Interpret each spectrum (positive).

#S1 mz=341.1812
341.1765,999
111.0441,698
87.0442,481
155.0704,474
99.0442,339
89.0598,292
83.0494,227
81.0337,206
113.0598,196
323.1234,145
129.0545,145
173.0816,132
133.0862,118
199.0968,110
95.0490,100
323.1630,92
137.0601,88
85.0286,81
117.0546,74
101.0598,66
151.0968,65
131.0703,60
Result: Formula candidates: C14H29O9+, score 0.62. If right, neutral C14H28O9, [M+H]+. Assuming C14H29O9+: fragment formulas: 173.0816 C8H13O4+, 155.0704 C8H11O3+, 151.0968 C6H15O4+, 137.0601 C8H9O2+, 133.0862 C6H13O3+, 131.0703 C6H11O3+, 129.0545 C6H9O3+, 117.0546 C5H9O3+, 113.0598 C6H9O2+, 111.0441 C6H7O2+, 101.0598 C5H9O2+, 99.0442 C5H7O2+, 95.0490 C6H7O+, 89.0598 C4H9O2+, 87.0442 C4H7O2+, 85.0286 C4H5O2+, 83.0494 C5H7O+, 81.0337 C5H5O+. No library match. Retention 0.7 min.

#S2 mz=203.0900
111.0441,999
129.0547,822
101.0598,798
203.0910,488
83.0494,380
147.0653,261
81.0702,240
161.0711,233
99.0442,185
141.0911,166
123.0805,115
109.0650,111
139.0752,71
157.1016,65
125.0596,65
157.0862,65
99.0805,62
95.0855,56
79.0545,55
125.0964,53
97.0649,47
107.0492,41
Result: By mass alone: 157.1016 C12H13+, 157.0862 C8H13O3+, 147.0653 C6H11O4+, 141.0911 C8H13O2+, 129.0547 C6H9O3+, 125.0964 C8H13O+, 125.0596 C7H9O2+, 123.0805 C8H11O+, 111.0441 C6H7O2+, 109.0650 C7H9O+, 101.0598 C5H9O2+, 99.0805 C6H11O+, 99.0442 C5H7O2+, 95.0855 C7H11+, 83.0494 C5H7O+, 81.0702 C6H9+, 79.0545 C6H7+. No formula scored well. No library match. Retention 2.5 min.

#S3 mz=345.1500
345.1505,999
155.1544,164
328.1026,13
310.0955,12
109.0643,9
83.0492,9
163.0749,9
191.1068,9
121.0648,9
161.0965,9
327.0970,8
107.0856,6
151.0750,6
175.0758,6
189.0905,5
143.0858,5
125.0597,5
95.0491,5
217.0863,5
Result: By mass alone: 121.0648 C8H9O+, 83.0492 C5H7O+. No formula scored well. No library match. Retention 2.8 min.

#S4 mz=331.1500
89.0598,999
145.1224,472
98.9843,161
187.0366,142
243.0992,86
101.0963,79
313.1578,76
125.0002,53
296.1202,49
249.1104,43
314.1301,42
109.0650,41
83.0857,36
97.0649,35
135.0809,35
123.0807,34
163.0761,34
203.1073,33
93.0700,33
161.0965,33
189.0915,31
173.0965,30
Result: By mass alone: 145.1224 C8H17O2+, 101.0963 C6H13O+, 89.0598 C4H9O2+. Often a marker: 89.0598 (polyethylene glycol unit); isomers are possible. No formula scored well. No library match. Retention 3.9 min.

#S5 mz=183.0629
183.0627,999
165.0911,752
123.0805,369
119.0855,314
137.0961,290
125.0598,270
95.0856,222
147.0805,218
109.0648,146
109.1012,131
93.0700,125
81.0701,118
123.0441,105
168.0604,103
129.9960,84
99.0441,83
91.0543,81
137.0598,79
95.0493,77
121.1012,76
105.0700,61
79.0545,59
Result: Ion formula C7H12NaO4+; adduct and structure open. This ion alone may not settle the call. Retention 3.9 min.

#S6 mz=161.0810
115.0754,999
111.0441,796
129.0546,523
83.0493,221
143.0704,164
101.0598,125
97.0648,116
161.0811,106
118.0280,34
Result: [M+H]+ of C7H12O4; a weak lead is Methyl hexanedioate, COC(=O)CCCCC(=O)O or something close to it. Estimated probability 0.54. Retention 4.0 min.
Possible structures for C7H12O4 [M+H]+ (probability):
- Methyl hexanedioate, COC(=O)CCCCC(=O)O, p=28%
- pimelic acid, O=C(O)CCCCCC(=O)O, p=7%
- not listed, p=65%
Peaks:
- 161.0811 C7H13O4+ precursor
- 143.0704 C7H11O3+ (loss of H2O)
- 129.0546 C6H9O3+ (loss of CH4O)
- 115.0754 C6H11O2+ (loss of CH2O2)
- 111.0441 C6H7O2+ (loss of CH6O2)
- 101.0598 C5H9O2+ (loss of C2H4O2)
- 97.0648 C6H9O+ (loss of CH2O2 + H2O)
- 83.0493 C5H7O+ (loss of C2H6O3)

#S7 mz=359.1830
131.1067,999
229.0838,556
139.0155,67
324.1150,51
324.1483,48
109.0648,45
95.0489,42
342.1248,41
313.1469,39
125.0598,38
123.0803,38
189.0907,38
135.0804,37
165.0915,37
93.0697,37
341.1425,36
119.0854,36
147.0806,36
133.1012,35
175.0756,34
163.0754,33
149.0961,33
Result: Tentative composition C19H28NaO5+. This scan alone may not settle the call. Estimated probability 0.77. Retention 4.5 min.
Peaks:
- 229.0838 C12H14NaO3+
- 131.1067 C7H15O2+
- 109.0648 C7H9O+
- 95.0489 C6H7O+

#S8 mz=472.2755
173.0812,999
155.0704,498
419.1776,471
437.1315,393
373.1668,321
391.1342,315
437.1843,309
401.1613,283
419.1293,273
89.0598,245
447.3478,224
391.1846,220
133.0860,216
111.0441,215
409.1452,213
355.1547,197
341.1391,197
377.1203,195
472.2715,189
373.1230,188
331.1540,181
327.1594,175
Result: Tentative composition C20H42NO11+. Much of the strong signal is not assigned to this ion. Retention 5.0 min.

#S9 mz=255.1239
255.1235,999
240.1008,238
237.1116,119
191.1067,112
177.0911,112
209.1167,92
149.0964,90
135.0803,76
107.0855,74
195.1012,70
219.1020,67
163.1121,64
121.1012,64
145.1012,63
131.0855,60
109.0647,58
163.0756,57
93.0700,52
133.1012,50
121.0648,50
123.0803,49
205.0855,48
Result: Tentative composition C13H19O5+. This scan alone may not settle the call. Estimated probability 0.61. Retention 5.1 min.
Peaks:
- 255.1235 C13H19O5+ precursor
- 237.1116 C13H17O4+ (loss of H2O)
- 219.1020 C13H15O3+ (loss of 2 H2O)
- 209.1167 C12H17O3+ (loss of CH2O2)
- 205.0855 C12H13O3+ (loss of CH6O2)
- 195.1012 C11H15O3+ (loss of C2H4O2)
- 191.1067 C12H15O2+ (loss of CH2O2 + H2O)
- 177.0911 C11H13O2+ (loss of C2H6O3)
- 163.1121 C11H15O+ (loss of C2H4O4)
- 163.0756 C10H11O2+ (loss of C3H8O3)
- 149.0964 C10H13O+
- 145.1012 C11H13+
- 135.0803 C9H11O+
- 133.1012 C10H13+
- 131.0855 C10H11+
- 123.0803 C8H11O+
- 121.1012 C9H13+
- 121.0648 C8H9O+
- 109.0647 C7H9O+
- 107.0855 C8H11+
- 93.0700 C7H9+

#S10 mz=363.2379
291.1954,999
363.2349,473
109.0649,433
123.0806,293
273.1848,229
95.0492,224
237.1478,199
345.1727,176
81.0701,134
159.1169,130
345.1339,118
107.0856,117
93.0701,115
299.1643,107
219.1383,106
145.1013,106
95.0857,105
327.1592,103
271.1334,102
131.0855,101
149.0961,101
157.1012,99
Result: Ion C18H35O7+, likely [M+H]+ of C18H34O7; structure open. Estimated probability 0.78. Retention 5.3 min.
Peaks:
- 363.2349 C18H35O7+ precursor
- 291.1954 C18H27O3+ (loss of H8O4)
- 273.1848 C18H25O2+ (loss of H10O5)
- 159.1169 C12H15+
- 157.1012 C12H13+
- 149.0961 C10H13O+
- 145.1013 C11H13+
- 131.0855 C10H11+
- 123.0806 C8H11O+
- 109.0649 C7H9O+
- 107.0856 C8H11+
- 95.0857 C7H11+
- 95.0492 C6H7O+
- 93.0701 C7H9+
- 81.0701 C6H9+

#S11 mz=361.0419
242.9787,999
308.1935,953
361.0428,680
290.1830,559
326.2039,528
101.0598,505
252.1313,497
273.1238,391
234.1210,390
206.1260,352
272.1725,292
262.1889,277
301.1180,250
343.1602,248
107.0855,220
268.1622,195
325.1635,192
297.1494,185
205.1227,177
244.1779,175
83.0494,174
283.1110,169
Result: By mass alone: 107.0855 C8H11+, 101.0598 C5H9O2+, 83.0494 C5H7O+. No formula scored well. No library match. Retention 5.4 min.

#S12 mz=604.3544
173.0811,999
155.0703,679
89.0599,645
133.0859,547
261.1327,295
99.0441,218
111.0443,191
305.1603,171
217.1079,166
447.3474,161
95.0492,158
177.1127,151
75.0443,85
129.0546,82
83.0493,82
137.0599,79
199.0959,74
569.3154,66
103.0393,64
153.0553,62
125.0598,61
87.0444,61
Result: [M+NH4]+ of C26H50O14; a weak lead is O=C(O)CCCCC(=O)OCCOCCOCCOCCOCCOCCOCCOCCOCCOCCO or something close to it. Estimated probability 0.50. Retention 5.4 min.
Possible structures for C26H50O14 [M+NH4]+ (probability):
- O=C(O)CCCCC(=O)OCCOCCOCCOCCOCCOCCOCCOCCOCCOCCO, p=43%
- not listed, p=57%
Peaks:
- 569.3154 C26H49O13+ (loss of H2O + NH3)
- 305.1603 C14H25O7+
- 261.1327 C12H21O6+
- 217.1079 C10H17O5+
- 199.0959 C10H15O4+
- 177.1127 C8H17O4+
- 173.0811 C8H13O4+
- 155.0703 C8H11O3+
- 153.0553 C8H9O3+
- 137.0599 C8H9O2+
- 133.0859 C6H13O3+
- 129.0546 C6H9O3+
- 125.0598 C7H9O2+
- 111.0443 C6H7O2+
- 103.0393 C4H7O3+
- 99.0441 C5H7O2+
- 95.0492 C6H7O+
- 89.0599 C4H9O2+
- 87.0444 C4H7O2+
- 83.0493 C5H7O+
- 75.0443 C3H7O2+

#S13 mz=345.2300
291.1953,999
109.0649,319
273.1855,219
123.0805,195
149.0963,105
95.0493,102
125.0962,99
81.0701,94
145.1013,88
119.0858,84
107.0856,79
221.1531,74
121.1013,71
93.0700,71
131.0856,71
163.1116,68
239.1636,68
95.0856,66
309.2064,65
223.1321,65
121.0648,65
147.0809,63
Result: By mass alone: 145.1013 C11H13+, 131.0856 C10H11+, 125.0962 C8H13O+, 123.0805 C8H11O+, 121.1013 C9H13+, 121.0648 C8H9O+, 119.0858 C9H11+, 109.0649 C7H9O+, 107.0856 C8H11+, 95.0856 C7H11+, 95.0493 C6H7O+, 93.0700 C7H9+, 81.0701 C6H9+. No formula scored well. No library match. Retention 5.7 min.

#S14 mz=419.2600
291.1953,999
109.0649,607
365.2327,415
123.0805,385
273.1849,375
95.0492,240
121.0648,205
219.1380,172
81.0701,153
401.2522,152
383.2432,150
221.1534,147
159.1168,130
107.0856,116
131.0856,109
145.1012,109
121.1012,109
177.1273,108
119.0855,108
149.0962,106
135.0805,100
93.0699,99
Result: By mass alone: 159.1168 C12H15+, 149.0962 C10H13O+, 145.1012 C11H13+, 135.0805 C9H11O+, 131.0856 C10H11+, 123.0805 C8H11O+, 121.1012 C9H13+, 121.0648 C8H9O+, 119.0855 C9H11+, 109.0649 C7H9O+, 107.0856 C8H11+, 95.0492 C6H7O+, 93.0699 C7H9+, 81.0701 C6H9+. No formula scored well. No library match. Retention 5.7 min.

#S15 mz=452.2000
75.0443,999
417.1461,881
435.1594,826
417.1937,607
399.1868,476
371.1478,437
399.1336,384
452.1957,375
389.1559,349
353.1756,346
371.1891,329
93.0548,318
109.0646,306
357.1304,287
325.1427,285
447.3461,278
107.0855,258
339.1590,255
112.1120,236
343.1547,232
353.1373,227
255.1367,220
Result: By mass alone: 112.1120 C7H14N+, 109.0646 C7H9O+, 107.0855 C8H11+, 93.0548 C3H9O3+, 75.0443 C3H7O2+. No formula scored well. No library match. Retention 5.9 min.

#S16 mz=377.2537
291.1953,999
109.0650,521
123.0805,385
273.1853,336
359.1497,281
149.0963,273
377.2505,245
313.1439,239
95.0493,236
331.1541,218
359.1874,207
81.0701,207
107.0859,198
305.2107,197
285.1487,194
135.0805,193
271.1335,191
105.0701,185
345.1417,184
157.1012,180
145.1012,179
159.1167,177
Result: Ion C19H37O7+, likely [M+H]+ of C19H36O7; structure open. This scan alone may not settle the call. Estimated probability 0.89. Retention 5.9 min.
Peaks:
- 377.2505 C19H37O7+ precursor
- 305.2107 C19H29O3+ (loss of H8O4)
- 291.1953 C18H27O3+ (loss of CH10O4)
- 273.1853 C18H25O2+
- 159.1167 C12H15+
- 157.1012 C12H13+
- 149.0963 C10H13O+
- 145.1012 C11H13+
- 135.0805 C9H11O+
- 123.0805 C8H11O+
- 109.0650 C7H9O+
- 107.0859 C8H11+
- 105.0701 C8H9+
- 95.0493 C6H7O+
- 81.0701 C6H9+

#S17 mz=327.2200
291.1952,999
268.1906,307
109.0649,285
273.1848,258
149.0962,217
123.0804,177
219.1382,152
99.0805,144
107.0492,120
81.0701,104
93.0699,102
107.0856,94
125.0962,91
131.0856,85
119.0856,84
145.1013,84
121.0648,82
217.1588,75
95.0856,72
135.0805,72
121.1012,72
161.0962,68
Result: By mass alone: 149.0962 C10H13O+, 135.0805 C9H11O+, 125.0962 C8H13O+, 123.0804 C8H11O+, 121.1012 C9H13+, 121.0648 C8H9O+, 119.0856 C9H11+, 109.0649 C7H9O+, 107.0856 C8H11+, 107.0492 C7H7O+, 99.0805 C6H11O+, 95.0856 C7H11+, 93.0699 C7H9+, 81.0701 C6H9+. No formula scored well. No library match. Retention 6.0 min.

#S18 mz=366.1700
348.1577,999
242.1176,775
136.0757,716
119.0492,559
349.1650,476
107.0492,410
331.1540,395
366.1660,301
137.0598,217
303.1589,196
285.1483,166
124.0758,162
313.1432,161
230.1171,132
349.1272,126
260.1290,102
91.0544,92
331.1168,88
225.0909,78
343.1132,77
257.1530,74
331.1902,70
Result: Ion formula C22H24NO4+; adduct and structure open. Estimated probability 1.00. Retention 6.0 min.
Peaks:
- 366.1660 C22H24NO4+ precursor
- 313.1432 C19H21O4+ (loss of C3H3N)
- 285.1483 C18H21O3+ (loss of C4H3NO)
- 260.1290 C15H18NO3+
- 257.1530 C17H21O2+
- 242.1176 C15H16NO2+
- 230.1171 C14H16NO2+
- 225.0909 C15H13O2+
- 137.0598 C8H9O2+
- 136.0757 C8H10NO+
- 124.0758 C7H10NO+
- 119.0492 C8H7O+
- 107.0492 C7H7O+
- 91.0544 C7H7+

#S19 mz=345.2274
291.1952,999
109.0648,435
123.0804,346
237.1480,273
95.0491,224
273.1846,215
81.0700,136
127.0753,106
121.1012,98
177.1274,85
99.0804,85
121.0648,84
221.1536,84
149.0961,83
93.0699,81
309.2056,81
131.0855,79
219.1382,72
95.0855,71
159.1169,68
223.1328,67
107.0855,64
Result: [M+H]+ of C18H32O6; a weak lead is delta14-9-PhytoF, CCC(O)C=CC(O)C1CC(O)C(CCCCCCCC(=O)O)O1 or something close to it. Estimated probability 0.50. Retention 6.1 min.
Possible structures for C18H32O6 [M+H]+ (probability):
- delta14-9-PhytoF, CCC(O)C=CC(O)C1CC(O)C(CCCCCCCC(=O)O)O1, p=8%
- FA 18:2+4O, CCC(O)C1CC(O)C(C=CC(O)CCCCCCCC(=O)O)O1, p=5%
- delta14-10-PhytoF, CCC(O)C=CC1OC(C(O)CCCCCCCC(=O)O)CC1O, p=4%
- not listed, p=83%
Peaks:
- 309.2056 C18H29O4+ (loss of 2 H2O)
- 291.1952 C18H27O3+ (loss of 3 H2O)
- 273.1846 C18H25O2+ (loss of H8O4)
- 177.1274 C12H17O+
- 159.1169 C12H15+
- 149.0961 C10H13O+
- 131.0855 C10H11+
- 127.0753 C7H11O2+
- 123.0804 C8H11O+
- 121.1012 C9H13+
- 121.0648 C8H9O+
- 109.0648 C7H9O+
- 107.0855 C8H11+
- 99.0804 C6H11O+
- 95.0855 C7H11+
- 95.0491 C6H7O+
- 93.0699 C7H9+
- 81.0700 C6H9+

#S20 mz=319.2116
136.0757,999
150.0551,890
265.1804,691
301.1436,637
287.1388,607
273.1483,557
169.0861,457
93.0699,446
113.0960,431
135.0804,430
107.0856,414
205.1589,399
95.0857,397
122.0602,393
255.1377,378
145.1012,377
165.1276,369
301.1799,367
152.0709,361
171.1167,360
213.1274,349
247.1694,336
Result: Neutral losses: 3 H2O to 265.1804. By mass alone: 152.0709 C8H10NO2+, 136.0757 C8H10NO+, 122.0602 C7H8NO+, 113.0960 C7H13O+, 107.0856 C8H11+, 95.0857 C7H11+, 93.0699 C7H9+. Often a marker: 136.0757 (tyrosine immonium); isomers are possible. No formula scored well. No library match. Retention 6.2 min.

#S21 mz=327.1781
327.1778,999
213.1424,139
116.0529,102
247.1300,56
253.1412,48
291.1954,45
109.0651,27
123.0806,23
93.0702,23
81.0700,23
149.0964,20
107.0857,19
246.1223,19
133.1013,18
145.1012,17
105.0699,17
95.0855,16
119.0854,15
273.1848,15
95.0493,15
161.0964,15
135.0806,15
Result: Ion C15H28NaO6+, likely [M+Na]+ of C15H28O6; structure open. This ion alone may not settle the call. Estimated probability 0.90. Retention 6.4 min.
Peaks:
- 327.1778 C15H28NaO6+ precursor
- 253.1412 C12H22NaO4+ (loss of C3H6O2)
- 161.0964 C11H13O+
- 149.0964 C10H13O+
- 145.1012 C11H13+
- 135.0806 C9H11O+
- 133.1013 C10H13+
- 123.0806 C8H11O+
- 119.0854 C9H11+
- 109.0651 C7H9O+
- 107.0857 C8H11+
- 105.0699 C8H9+
- 95.0855 C7H11+
- 95.0493 C6H7O+
- 93.0702 C7H9+
- 81.0700 C6H9+

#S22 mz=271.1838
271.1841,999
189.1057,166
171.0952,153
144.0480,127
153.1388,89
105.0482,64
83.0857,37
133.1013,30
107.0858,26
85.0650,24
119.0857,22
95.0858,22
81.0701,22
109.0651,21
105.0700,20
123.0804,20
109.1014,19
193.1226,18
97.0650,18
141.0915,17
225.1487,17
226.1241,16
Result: Formula candidates: C14H27N2OS+, score 0.59. If right, neutral C14H26N2OS, [M+H]+. Assuming C14H27N2OS+: main product ions: 189.1057 C8H17N2OS+, 171.0952 C8H15N2S+, 153.1388 C9H17N2+, 144.0480 C6H10NOS+, 133.1013 C10H13+, 123.0804 C8H11O+, 119.0857 C9H11+, 109.1014 C8H13+, 109.0651 C7H9O+, 107.0858 C8H11+, 105.0700 C8H9+, 105.0482 C3H9N2S+, 97.0650 C6H9O+, 95.0858 C7H11+, 85.0650 C5H9O+, 83.0857 C6H11+, 81.0701 C6H9+. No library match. Retention 6.5 min.

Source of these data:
Source given for the study: environmental samples
Acquired on: Q Exactive
Study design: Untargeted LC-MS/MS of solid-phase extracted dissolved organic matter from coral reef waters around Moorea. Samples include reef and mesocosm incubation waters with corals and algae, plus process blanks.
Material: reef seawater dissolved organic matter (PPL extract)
Setting: coral reef, Moorea
Extract: solid-phase extraction (PPL)
Study: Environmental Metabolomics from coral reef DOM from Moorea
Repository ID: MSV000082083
